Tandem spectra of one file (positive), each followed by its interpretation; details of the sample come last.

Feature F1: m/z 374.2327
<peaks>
* 86.097 -> 100 C5H12N+,
* 199.182 -> 30 C11H23N2O+ (loss of C6H9NO5),
* 227.177 -> 22 C12H23N2O2+ (loss of C5H9NO4),
* 261.146 -> 8,
* 148.062 -> 6 C5H10NO4+,
* 69.070 -> 5 C5H9+,
* 70.066 -> 4,
* 130.051 -> 3,
* 199.232 -> 3,
* 129.045 -> 3,
* 168.074 -> 3,
* 184.975 -> 2
</peaks>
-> Best ion formula, uncertain: C17H32N3O6+. A better scan would help confirm this. Estimated probability 0.68. Eluted at 209 s.
Possible structures for C17H31N3O6 [M+H]+ (probability): Ile-Ile-Glu, CCC(C)C(N)C(=O)NC(C(=O)NC(CCC(=O)O)C(=O)O)C(C)CC 10% | Leu-Leu-Glu, CC(C)CC(N)C(=O)NC(CC(C)C)C(=O)NC(CCC(=O)O)C(=O)O 7% | Ile-Leu-Glu, CCC(C)C(N)C(=O)NC(CC(C)C)C(=O)NC(CCC(=O)O)C(=O)O 4% | Leu-Ile-Glu, CCC(C)C(NC(=O)C(N)CC(C)C)C(=O)NC(CCC(=O)O)C(=O)O 3% | other 76%

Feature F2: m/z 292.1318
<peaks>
* 188.072 -> 100 C11H10NO2+ (loss of C3H8N2O2),
* 146.062 -> 55 C9H8NO+ (loss of C5H10N2O3),
* 205.099 -> 53 C11H13N2O2+ (loss of C3H5NO2),
* 60.045 -> 43 C2H6NO+,
* 292.132 -> 34 precursor,
* 246.126 -> 18 C13H16N3O2+ (loss of CH2O2),
* 144.082 -> 15 C10H10N+ (loss of C4H8N2O4),
* 132.082 -> 12 C9H10N+ (loss of C5H8N2O4),
* 138.028 -> 12,
* 136.048 -> 11,
* 159.093 -> 11 C10H11N2+ (loss of C4H7NO4),
* 118.066 -> 10 C8H8N+ (loss of C6H10N2O4),
* 130.066 -> 9 C9H8N+ (loss of C5H10N2O4),
* 115.051 -> 9 C4H7N2O2+ (loss of C10H11NO2),
* 137.025 -> 8,
* 135.045 -> 7 C8H7O2+ (loss of C6H11N3O2),
* 107.087 -> 7 C8H11+ (loss of C6H7N3O4),
* 122.006 -> 7,
* 144.057 -> 7 C8H6N3+ (loss of C6H12O4),
* 274.121 -> 7 C14H16N3O3+ (loss of H2O),
* 161.087 -> 6,
* 58.952 -> 6,
* 94.934 -> 6
</peaks>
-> Likely NC(CO)C(=O)NC(Cc1c[nH]c2ccccc12)C(=O)O or a close isomer (C14H17N3O4, [M+H]+). Likely class: Carboxylic acids and derivatives. Estimated probability 0.72. Eluted at 205 s.
Possible structures for C14H17N3O4 [M+H]+ (probability): NC(CO)C(=O)NC(Cc1c[nH]c2ccccc12)C(=O)O 72% | other 28%

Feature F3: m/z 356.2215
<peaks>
* 110.072 -> 100 C5H8N3+,
* 356.221 -> 92 precursor,
* 310.215 -> 18 C16H28N3O3+ (loss of CH2O2),
* 156.078 -> 17,
* 95.061 -> 14 C5H7N2+,
* 83.061 -> 9 C4H7N2+,
* 116.072 -> 7 C5H10NO2+,
* 93.046 -> 4 C5H5N2+,
* 112.088 -> 4,
* 70.066 -> 3,
* 81.070 -> 2,
* 107.050 -> 2
</peaks>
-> C17H30N3O5+; most likely C17H29N3O5 as [M+H]+. No structure assigned. Likely class: Carboxylic acids and derivatives. A better scan would help confirm this. Estimated probability 0.73. Eluted at 211 s.

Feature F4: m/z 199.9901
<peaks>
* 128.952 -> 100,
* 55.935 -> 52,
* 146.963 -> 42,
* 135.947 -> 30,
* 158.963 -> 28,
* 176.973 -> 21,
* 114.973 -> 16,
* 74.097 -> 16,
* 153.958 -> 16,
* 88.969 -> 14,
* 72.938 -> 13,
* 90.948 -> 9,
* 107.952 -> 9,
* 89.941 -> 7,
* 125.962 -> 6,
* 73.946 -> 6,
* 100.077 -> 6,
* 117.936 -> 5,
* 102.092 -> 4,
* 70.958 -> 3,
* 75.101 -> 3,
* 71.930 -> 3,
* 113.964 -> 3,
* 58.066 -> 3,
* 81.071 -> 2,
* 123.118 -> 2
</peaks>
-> Likely inorganic or metal-containing ion. Estimated probability 0.80. Eluted at 208 s.

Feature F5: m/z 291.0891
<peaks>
* 163.040 -> 100 C9H7O3+ (loss of C6H8O3),
* 137.025 -> 90 C7H5O3+ (loss of C8H10O3),
* 135.045 -> 67 C8H7O2+ (loss of C7H8O4),
* 273.083 -> 16,
* 245.083 -> 10 C14H13O4+ (loss of CH2O2),
* 139.040 -> 9 C7H7O3+ (loss of C8H8O3),
* 107.050 -> 8 C7H7O+ (loss of C8H8O5),
* 123.045 -> 8 C7H7O2+ (loss of C8H8O4),
* 181.066 -> 8 C13H9O+ (loss of C2H6O5),
* 255.066 -> 8 C15H11O4+ (loss of 2 H2O),
* 153.071 -> 7 C12H9+ (loss of C3H6O6),
* 255.105 -> 6,
* 86.909 -> 4,
* 81.034 -> 4 C5H5O+,
* 86.097 -> 4,
* 105.024 -> 4,
* 61.050 -> 3,
* 55.985 -> 3
</peaks>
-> C15H15O6+; most likely C15H14O6 as [M+H]+. No structure assigned. A better scan would help confirm this. Estimated probability 0.83. Eluted at 204 s.

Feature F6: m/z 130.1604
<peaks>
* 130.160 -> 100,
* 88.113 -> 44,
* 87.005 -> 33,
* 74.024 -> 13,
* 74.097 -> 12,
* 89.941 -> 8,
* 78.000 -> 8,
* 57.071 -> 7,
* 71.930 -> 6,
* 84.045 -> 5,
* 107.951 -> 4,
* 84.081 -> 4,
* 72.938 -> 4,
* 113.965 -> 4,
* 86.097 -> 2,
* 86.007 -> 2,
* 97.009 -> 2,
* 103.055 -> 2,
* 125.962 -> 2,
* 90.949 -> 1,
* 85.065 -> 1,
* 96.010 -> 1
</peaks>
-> Best ion formula, uncertain: C8H20N+. A better scan would help confirm this. Eluted at 204 s.

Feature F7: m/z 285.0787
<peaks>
* 285.077 -> 100 precursor,
* 267.067 -> 93 C16H11O4+ (loss of H2O),
* 252.044 -> 17,
* 224.049 -> 13,
* 99.045 -> 11 C5H7O2+ (loss of C11H6O3),
* 214.098 -> 8,
* 211.077 -> 7 C14H11O2+ (loss of C2H2O3),
* 239.072 -> 6 C15H11O3+ (loss of CH2O2),
* 133.066 -> 6 C9H9O+ (loss of C7H4O4),
* 197.179 -> 4
</peaks>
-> C16H13O5+; most likely C16H12O5 as [M+H]+. No structure assigned. A better scan would help confirm this. Estimated probability 0.73. Eluted at 215 s.

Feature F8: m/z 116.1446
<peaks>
* 116.144 -> 100 precursor,
* 74.097 -> 44 C4H12N+ (loss of C3H6),
* 70.066 -> 6,
* 98.097 -> 3,
* 72.082 -> 2 C4H10N+ (loss of C3H8),
* 74.938 -> 2,
* 79.055 -> 1,
* 72.045 -> 1,
* 58.066 -> 1,
* 99.002 -> 1,
* 88.076 -> 1
</peaks>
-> C7H18N+; most likely C7H17N as [M+H]+. No structure assigned. Likely class: Organonitrogen compounds. A better scan would help confirm this. Estimated probability 0.90. Eluted at 207 s.
Possible structures for C7H17N [M+H]+ (probability): N,N-diethylpropan-2-amine, CCN(CC)C(C)C 9% | CCCN(CC)CC 6% | other 85%

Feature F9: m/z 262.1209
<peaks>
* 188.072 -> 100 C8H14NO2S+ (loss of C2H6N2O),
* 132.082 -> 54 C9H10N+ (loss of CH10N2O3S),
* 146.062 -> 52 C9H8NO+ (loss of CH12N2O2S),
* 205.099 -> 34 C8H17N2O2S+ (loss of C2H3NO),
* 262.121 -> 23 precursor,
* 216.115 -> 22 C9H18N3OS+ (loss of CH2O2),
* 130.066 -> 20 C9H8N+ (loss of CH12N2O3S),
* 85.040 -> 17 C3H5N2O+ (loss of C7H15NO2S),
* 244.110 -> 15 C10H18N3O2S+ (loss of H2O),
* 159.094 -> 13,
* 170.062 -> 12 C8H12NOS+ (loss of C2H8N2O2),
* 118.066 -> 12 C8H8N+ (loss of C2H12N2O3S),
* 144.082 -> 11 C10H10N+ (loss of H10N2O3S),
* 187.088 -> 7 C8H15N2OS+ (loss of C2H5NO2)
</peaks>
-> Best ion formula, uncertain: C10H20N3O3S+. Estimated probability 0.73. Eluted at 208 s.

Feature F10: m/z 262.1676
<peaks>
* 109.102 -> 100 C8H13+ (loss of C4H11NO5),
* 67.055 -> 31 C5H7+ (loss of C7H17NO5),
* 262.167 -> 29 precursor,
* 184.135 -> 28 C10H18NO2+ (loss of C2H6O3),
* 126.023 -> 22,
* 206.050 -> 16,
* 226.147 -> 11 C12H20NO3+ (loss of 2 H2O),
* 81.071 -> 11 C6H9+ (loss of C6H15NO5),
* 69.070 -> 11 C5H9+ (loss of C7H15NO5),
* 70.029 -> 7 C3H4NO+ (loss of C9H20O4),
* 88.040 -> 7 C3H6NO2+ (loss of C9H18O3),
* 138.129 -> 6 C9H16N+ (loss of C3H8O5),
* 121.102 -> 6 C9H13+ (loss of C3H11NO5),
* 182.157 -> 6,
* 79.055 -> 5 C6H7+ (loss of C6H17NO5),
* 258.107 -> 4
</peaks>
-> Best ion formula, uncertain: C12H24NO5+. A better scan would help confirm this. Estimated probability 0.59. Eluted at 218 s.

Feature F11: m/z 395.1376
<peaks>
* 147.045 -> 100 C9H7O2+,
* 139.040 -> 60 C7H7O3+,
* 365.126 -> 50 C18H21O8+ (loss of CH2O),
* 255.067 -> 34,
* 135.045 -> 31 C8H7O2+,
* 237.057 -> 27,
* 177.056 -> 25 C10H9O3+,
* 273.078 -> 22 C15H13O5+ (loss of C4H10O4),
* 227.072 -> 22 C14H11O3+ (loss of C5H12O6),
* 359.115 -> 21 C19H19O7+ (loss of 2 H2O),
* 285.078 -> 17 C16H13O5+ (loss of C3H10O4),
* 181.066 -> 15 C13H9O+,
* 107.050 -> 15 C7H7O+,
* 209.061 -> 14 C14H9O2+ (loss of C5H14O7),
* 291.086 -> 13 C15H15O6+ (loss of C4H8O3),
* 199.077 -> 12 C13H11O2+ (loss of C6H12O7),
* 377.127 -> 11 C19H21O8+ (loss of H2O),
* 57.034 -> 10 C3H5O+,
* 110.073 -> 10,
* 120.082 -> 9,
* 70.066 -> 9,
* 133.030 -> 9 C8H5O2+,
* 127.041 -> 9 C6H7O3+,
* 239.071 -> 8,
* 86.097 -> 8,
* 314.000 -> 7,
* 165.056 -> 7 C9H9O3+,
* 167.191 -> 7,
* 194.876 -> 6,
* 275.873 -> 6
</peaks>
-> Best ion formula, uncertain: C19H23O9+. Estimated probability 0.69. Eluted at 210 s.

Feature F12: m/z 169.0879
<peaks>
* 141.056 -> 100 C7H9O3+ (loss of C2H4),
* 109.066 -> 67 C7H9O+ (loss of C2H4O2),
* 81.071 -> 43 C6H9+ (loss of C3H4O3),
* 123.082 -> 39 C8H11O+ (loss of CH2O2),
* 126.032 -> 33,
* 111.009 -> 18 C5H3O3+ (loss of C4H10),
* 79.055 -> 13 C6H7+ (loss of C3H6O3),
* 111.045 -> 9 C6H7O2+ (loss of C3H6O),
* 169.088 -> 7 precursor,
* 95.086 -> 7 C7H11+ (loss of C2H2O3),
* 98.037 -> 4,
* 141.092 -> 4,
* 109.029 -> 4,
* 151.077 -> 3,
* 141.140 -> 3,
* 127.077 -> 3,
* 97.030 -> 3,
* 67.055 -> 3,
* 98.097 -> 2
</peaks>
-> C9H13O3+; most likely C9H12O3 as [M+H]+. No structure assigned. Estimated probability 0.87. Eluted at 212 s.

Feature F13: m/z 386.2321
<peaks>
* 386.231 -> 100 precursor,
* 110.072 -> 84 C5H8N3+,
* 340.226 -> 19 C17H30N3O4+ (loss of CH2O2),
* 156.078 -> 15 C6H10N3O2+,
* 95.061 -> 14 C5H7N2+,
* 83.061 -> 8 C4H7N2+,
* 93.046 -> 5 C5H5N2+,
* 112.088 -> 4 C5H10N3+,
* 72.081 -> 4 C4H10N+,
* 70.066 -> 3 C4H8N+,
* 97.065 -> 3,
* 119.046 -> 3,
* 55.055 -> 3,
* 75.902 -> 2
</peaks>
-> Best ion formula, uncertain: C18H32N3O6+. A better scan would help confirm this. Estimated probability 0.78. Eluted at 204 s.

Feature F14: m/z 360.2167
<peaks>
* 86.097 -> 100 C5H12N+,
* 199.182 -> 23 C11H23N2O+ (loss of C5H7NO5),
* 227.177 -> 17 C12H23N2O2+ (loss of C4H7NO4),
* 107.050 -> 6 C7H7O+,
* 247.131 -> 6,
* 69.071 -> 4,
* 247.256 -> 3,
* 118.927 -> 2
</peaks>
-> C16H30N3O6+; most likely C16H29N3O6 as [M+H]+. No structure assigned. Estimated probability 0.99. Eluted at 207 s.
Possible structures for C16H29N3O6 [M+H]+ (probability): Ile-Ile-Asp, CCC(C)C(N)C(=O)NC(C(=O)NC(CC(=O)O)C(=O)O)C(C)CC 11% | Ile-Leu-Asp, CCC(C)C(N)C(=O)NC(CC(C)C)C(=O)NC(CC(=O)O)C(=O)O 9% | Leu-Ile-Asp, CCC(C)C(NC(=O)C(N)CC(C)C)C(=O)NC(CC(=O)O)C(=O)O 8% | Leu-Leu-Asp, CC(C)CC(N)C(=O)NC(CC(C)C)C(=O)NC(CC(=O)O)C(=O)O 6% | other 66%

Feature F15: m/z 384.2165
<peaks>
* 384.216 -> 100 precursor,
* 110.072 -> 52 C5H8N3+,
* 338.210 -> 37 C17H28N3O4+ (loss of CH2O2),
* 123.045 -> 27 C7H7O2+,
* 121.066 -> 15 C8H9O+,
* 149.061 -> 13 C9H9O2+,
* 293.187 -> 13 C16H25N2O3+ (loss of C2H5NO3),
* 95.061 -> 11 C5H7N2+,
* 83.061 -> 9 C4H7N2+,
* 93.046 -> 7 C5H5N2+,
* 107.061 -> 6 C6H7N2+,
* 86.097 -> 5 C5H12N+,
* 361.792 -> 5,
* 358.886 -> 5,
* 131.063 -> 5,
* 70.066 -> 5 C4H8N+,
* 52.040 -> 4
</peaks>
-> Best ion formula, uncertain: C18H30N3O6+. A better scan would help confirm this. Estimated probability 0.68. Eluted at 211 s.

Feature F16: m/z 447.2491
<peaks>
* 72.081 -> 100 C4H10N+,
* 219.136 -> 44,
* 201.125 -> 41 C9H17N2O3+,
* 229.120 -> 39 C10H17N2O4+,
* 86.097 -> 29 C5H12N+,
* 102.056 -> 22 C4H8NO2+,
* 132.103 -> 21 C6H14NO2+,
* 60.045 -> 18 C2H6NO+,
* 84.045 -> 14 C4H6NO+,
* 173.130 -> 9 C8H17N2O2+,
* 55.055 -> 9 C4H7+,
* 429.236 -> 8 C19H33N4O7+ (loss of H2O),
* 316.153 -> 6,
* 183.114 -> 4 C9H15N2O2+,
* 330.171 -> 3,
* 126.056 -> 3,
* 447.248 -> 3 precursor,
* 348.178 -> 3,
* 298.142 -> 2,
* 171.078 -> 2
</peaks>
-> C19H35N4O8+; most likely C19H34N4O8 as [M+H]+. No structure assigned. A better scan would help confirm this. Estimated probability 0.71. Eluted at 218 s.

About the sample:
Sample origin: Mus musculus
Acquired on: Q Exactive
Study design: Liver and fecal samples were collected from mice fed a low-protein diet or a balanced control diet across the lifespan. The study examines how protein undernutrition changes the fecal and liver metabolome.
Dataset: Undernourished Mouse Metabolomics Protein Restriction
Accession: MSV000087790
